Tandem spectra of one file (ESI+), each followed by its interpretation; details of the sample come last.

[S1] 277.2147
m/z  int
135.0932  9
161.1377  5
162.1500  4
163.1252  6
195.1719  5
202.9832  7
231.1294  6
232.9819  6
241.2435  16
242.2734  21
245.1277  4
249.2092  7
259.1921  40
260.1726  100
The ion is C18H29O2+. This scan alone may not settle the call. Much of the strong signal is not assigned to this ion. Observed at 5.1 min.

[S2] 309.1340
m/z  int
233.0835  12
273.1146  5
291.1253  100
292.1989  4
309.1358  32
Likely formula C16H21ClN2O2 ([M+H]+, ion C16H22ClN2O2+). Estimated probability 0.89. Observed at 5.1 min.
Peaks:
  309.1358 C16H22ClN2O2+ (precursor)
  291.1253 C16H20ClN2O+
  273.1146 C16H18ClN2+
  233.0835 C13H14ClN2+

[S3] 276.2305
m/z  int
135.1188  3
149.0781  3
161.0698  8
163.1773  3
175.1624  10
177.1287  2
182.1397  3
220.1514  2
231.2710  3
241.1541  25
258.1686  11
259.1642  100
The ion is C18H30NO+. This scan alone may not settle the call. Much of the strong signal is not assigned to this ion. Observed at 5.3 min.

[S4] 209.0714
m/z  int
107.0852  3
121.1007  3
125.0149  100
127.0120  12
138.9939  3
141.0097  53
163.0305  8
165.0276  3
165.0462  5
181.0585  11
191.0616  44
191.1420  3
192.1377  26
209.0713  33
Likely formula C12H13ClO ([M+H]+, ion C12H14ClO+). Estimated probability 0.85. Observed at 5.3 min.
Ranked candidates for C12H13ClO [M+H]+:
  (2-chlorophenyl)-cyclopentylmethanone, O=C(c1ccccc1Cl)C1CCCC1: 0.05
  2-(2-chlorophenyl)cyclohexan-1-one, O=C1CCCCC1c1ccccc1Cl: 0.03
  (4-chlorophenyl)-cyclopentylmethanone, O=C(c1ccc(Cl)cc1)C1CCCC1: 0.03
  something else: 0.89
Peaks:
  209.0713 C12H14ClO+ (precursor)
  191.0616 C12H12Cl+
  165.0462 C10H10Cl+
  163.0305 C10H8Cl+
  141.0097 C7H6ClO+
  125.0149 C7H6Cl+

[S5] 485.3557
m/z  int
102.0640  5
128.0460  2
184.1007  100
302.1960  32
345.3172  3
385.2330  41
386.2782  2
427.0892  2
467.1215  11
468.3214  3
The ion is C26H49N2O6+. This scan alone may not settle the call. Observed at 5.5 min.

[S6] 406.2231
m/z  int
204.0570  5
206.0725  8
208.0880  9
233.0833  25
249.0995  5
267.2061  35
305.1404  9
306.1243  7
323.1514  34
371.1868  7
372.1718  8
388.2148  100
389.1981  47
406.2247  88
Likely formula C22H32ClN3O2 ([M+H]+, ion C22H33ClN3O2+). Estimated probability 0.83. Observed at 5.5 min.
Peaks:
  406.2247 C22H33ClN3O2+ (precursor)
  389.1981 C22H30ClN2O2+
  388.2148 C22H31ClN3O+
  371.1868 C22H28ClN2O+
  323.1514 C17H24ClN2O2+
  306.1243 C17H21ClNO2+
  305.1404 C17H22ClN2O+
  267.2061 C15H27N2O2+
  233.0833 C13H14ClN2+
  208.0880 C12H15ClN+
  206.0725 C12H13ClN+
  204.0570 C12H11ClN+

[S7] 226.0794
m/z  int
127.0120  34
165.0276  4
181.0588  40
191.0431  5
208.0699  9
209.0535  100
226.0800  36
Neutral losses: NH3 to 209.0535, CH3NO to 181.0588. Observed at 5.6 min.

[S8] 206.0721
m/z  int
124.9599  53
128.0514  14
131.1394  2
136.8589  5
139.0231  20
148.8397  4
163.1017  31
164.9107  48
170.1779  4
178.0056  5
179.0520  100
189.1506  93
The ion is C12H13ClN+. This scan alone may not settle the call. Much of the strong signal is not assigned to this ion. Observed at 5.6 min.

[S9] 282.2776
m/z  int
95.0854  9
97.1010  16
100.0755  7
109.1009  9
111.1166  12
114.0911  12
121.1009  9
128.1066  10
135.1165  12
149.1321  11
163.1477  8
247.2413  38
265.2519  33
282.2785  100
A weak lead: FA 18:1 amide, C18H35NO, [M+H]+. Estimated probability 0.53. Observed at 5.6 min.
Peaks:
  282.2785 C18H36NO+ (precursor)
  265.2519 C18H33O+
  247.2413 C18H31+
  149.1321 C11H17+
  135.1165 C10H15+
  128.1066 C7H14NO+
  121.1009 C9H13+
  114.0911 C6H12NO+
  111.1166 C8H15+
  109.1009 C8H13+
  100.0755 C5H10NO+
  97.1010 C7H13+
  95.0854 C7H11+

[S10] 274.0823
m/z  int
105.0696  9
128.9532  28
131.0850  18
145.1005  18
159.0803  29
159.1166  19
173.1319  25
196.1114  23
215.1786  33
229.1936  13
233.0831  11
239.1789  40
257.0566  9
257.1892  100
Small ions: 131.0850 C10H11+, 105.0696 C8H9+. Observed at 5.7 min.

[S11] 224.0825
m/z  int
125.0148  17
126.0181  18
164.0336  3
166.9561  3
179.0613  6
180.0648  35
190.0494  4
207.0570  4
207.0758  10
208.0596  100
Tentative composition C12H15ClNO+. Much of the strong signal is not assigned to this ion. Observed at 5.7 min.

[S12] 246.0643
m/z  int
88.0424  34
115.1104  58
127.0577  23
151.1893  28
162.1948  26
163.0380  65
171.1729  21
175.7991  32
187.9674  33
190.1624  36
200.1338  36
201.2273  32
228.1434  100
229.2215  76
The ion is C12H14ClNNaO+. Another ion of the same compound would help confirm this. Much of the strong signal is not assigned to this ion. Observed at 5.8 min.

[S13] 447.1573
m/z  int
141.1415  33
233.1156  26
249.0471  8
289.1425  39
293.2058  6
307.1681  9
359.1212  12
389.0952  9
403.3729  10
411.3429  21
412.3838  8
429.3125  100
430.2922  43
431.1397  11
Tentative composition C24H29Cl2N2O2+. Another ion of the same compound would help confirm this. Observed at 5.8 min.

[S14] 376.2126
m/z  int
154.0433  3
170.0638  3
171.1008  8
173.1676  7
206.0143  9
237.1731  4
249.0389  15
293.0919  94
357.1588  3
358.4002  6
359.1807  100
Tentative composition C21H31ClN3O+. This scan alone may not settle the call. Observed at 5.9 min.

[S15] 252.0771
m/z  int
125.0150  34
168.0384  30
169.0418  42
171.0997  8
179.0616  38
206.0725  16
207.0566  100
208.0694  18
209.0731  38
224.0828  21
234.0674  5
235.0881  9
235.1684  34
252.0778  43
Likely formula C13H14ClNO2 ([M+H]+, ion C13H15ClNO2+). This scan alone may not settle the call. Estimated probability 0.78. Observed at 6.0 min.
Ranked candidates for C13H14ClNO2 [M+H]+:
  N-[(1S)-1-(2-chlorophenyl)-2-oxocyclohexyl]formamide, O=CNC1(c2ccccc2Cl)CCCCC1=O (in silico): 0.16
  something else: 0.84
Peaks:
  252.0778 C13H15ClNO2+ (precursor)
  234.0674 C13H13ClNO+
  224.0828 C12H15ClNO+
  209.0731 C12H14ClO+
  207.0566 C12H12ClO+
  206.0725 C12H13ClN+
  179.0616 C11H12Cl+
  169.0418 C9H10ClO+
  125.0150 C7H6Cl+

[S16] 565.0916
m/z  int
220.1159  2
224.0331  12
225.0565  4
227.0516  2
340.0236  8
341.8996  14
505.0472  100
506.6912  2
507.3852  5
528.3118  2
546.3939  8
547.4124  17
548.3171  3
Candidate ion formulas, none certain: C15H27N4O15P2+ (52% of fragment height). Observed at 6.2 min.

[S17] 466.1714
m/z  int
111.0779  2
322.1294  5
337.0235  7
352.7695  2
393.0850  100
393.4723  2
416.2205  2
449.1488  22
Candidate ion formulas, none certain: C28H24N3O4+ (64% of fragment height). Observed at 6.2 min.

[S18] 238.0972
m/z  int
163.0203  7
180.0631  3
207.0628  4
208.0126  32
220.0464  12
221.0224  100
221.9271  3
The ion is C13H17ClNO+. This scan alone may not settle the call. Much of the strong signal is not assigned to this ion. Observed at 6.3 min.

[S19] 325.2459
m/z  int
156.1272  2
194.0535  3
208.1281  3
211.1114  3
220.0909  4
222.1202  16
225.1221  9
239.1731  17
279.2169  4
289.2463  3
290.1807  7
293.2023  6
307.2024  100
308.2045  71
The ion is C18H33N2O3+. This scan alone may not settle the call. Much of the strong signal is not assigned to this ion. Observed at 6.4 min.

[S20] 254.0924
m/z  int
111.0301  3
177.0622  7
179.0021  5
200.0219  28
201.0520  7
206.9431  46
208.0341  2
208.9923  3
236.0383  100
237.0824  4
The ion is C13H17ClNO2+. This scan alone may not settle the call. Much of the strong signal is not assigned to this ion. Observed at 6.4 min.

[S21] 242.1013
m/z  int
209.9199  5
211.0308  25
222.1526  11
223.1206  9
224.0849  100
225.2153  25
Tentative composition C11H16NO5+. This scan alone may not settle the call. Much of the strong signal is not assigned to this ion. Observed at 6.5 min.

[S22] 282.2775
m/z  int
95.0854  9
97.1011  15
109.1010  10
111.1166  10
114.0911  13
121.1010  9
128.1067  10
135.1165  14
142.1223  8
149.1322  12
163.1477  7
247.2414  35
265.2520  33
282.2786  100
A weak lead: FA 18:1 amide, C18H35NO, [M+H]+. Estimated probability 0.53. Observed at 6.7 min.
Peaks:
  282.2786 C18H36NO+ (precursor)
  265.2520 C18H33O+
  247.2414 C18H31+
  149.1322 C11H17+
  142.1223 C8H16NO+
  135.1165 C10H15+
  128.1067 C7H14NO+
  121.1010 C9H13+
  114.0911 C6H12NO+
  111.1166 C8H15+
  109.1010 C8H13+
  97.1011 C7H13+
  95.0854 C7H11+

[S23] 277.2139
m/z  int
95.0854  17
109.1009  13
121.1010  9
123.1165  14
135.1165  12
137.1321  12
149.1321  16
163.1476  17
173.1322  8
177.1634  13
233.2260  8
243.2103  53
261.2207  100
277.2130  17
The ion is C18H29O2+. Observed at 6.8 min.

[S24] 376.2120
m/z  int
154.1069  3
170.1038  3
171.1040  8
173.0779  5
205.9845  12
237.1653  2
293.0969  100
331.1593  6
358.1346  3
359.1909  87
Tentative composition C21H31ClN3O+. This scan alone may not settle the call. Observed at 6.9 min.

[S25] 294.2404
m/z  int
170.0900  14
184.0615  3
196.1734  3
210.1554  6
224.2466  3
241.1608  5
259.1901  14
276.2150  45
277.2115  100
The ion is C18H32NO2+. This scan alone may not settle the call. Observed at 6.9 min.

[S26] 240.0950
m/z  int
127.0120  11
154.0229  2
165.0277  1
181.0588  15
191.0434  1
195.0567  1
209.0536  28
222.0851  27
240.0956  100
Neutral losses: H2O to 222.0851, CH5N to 209.0536. Observed at 7.3 min.

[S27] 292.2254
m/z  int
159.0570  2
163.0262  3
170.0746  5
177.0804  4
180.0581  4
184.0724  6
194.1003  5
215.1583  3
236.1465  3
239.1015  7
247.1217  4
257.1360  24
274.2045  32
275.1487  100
Tentative composition C18H30NO2+. This scan alone may not settle the call. Much of the strong signal is not assigned to this ion. Observed at 7.4 min.

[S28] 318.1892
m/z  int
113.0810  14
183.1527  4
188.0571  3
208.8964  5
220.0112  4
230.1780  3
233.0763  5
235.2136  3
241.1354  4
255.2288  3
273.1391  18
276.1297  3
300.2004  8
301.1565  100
Tentative composition C15H28NO6+. This scan alone may not settle the call. Much of the strong signal is not assigned to this ion. Observed at 7.5 min.

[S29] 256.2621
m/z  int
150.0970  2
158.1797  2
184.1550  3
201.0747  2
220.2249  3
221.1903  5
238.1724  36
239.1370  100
Tentative composition C16H34NO+. Much of the strong signal is not assigned to this ion. Observed at 7.5 min.

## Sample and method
Organism or sample type: Mus musculus
MS platform: LTQ Orbitrap Velos
Method: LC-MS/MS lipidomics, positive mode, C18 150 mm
Time: 1 days
Strain: C57BL/6J
Material: brain cortex
Extract: MPLEx chloroform/methanol, lipid phase
Treatment: wild-type West Nile virus
Study: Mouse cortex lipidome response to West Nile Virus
